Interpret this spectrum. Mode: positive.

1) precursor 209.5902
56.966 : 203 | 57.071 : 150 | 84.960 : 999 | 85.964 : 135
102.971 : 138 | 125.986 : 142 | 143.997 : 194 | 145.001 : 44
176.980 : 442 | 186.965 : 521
Likely inorganic or metal-containing ion. Elutes at 410 s.

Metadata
MS platform: Q Exactive Plus
This injection: setting: city: Newalla; material: backyard soil; extract: methanol/dichloromethane/ethyl acetate/acetonitrile 1:1:1:1; state: OK; method: C18 reverse phase, positive mode, Q Exactive Plus
Dataset: Universtiy of Oklahoma USA soils 2019
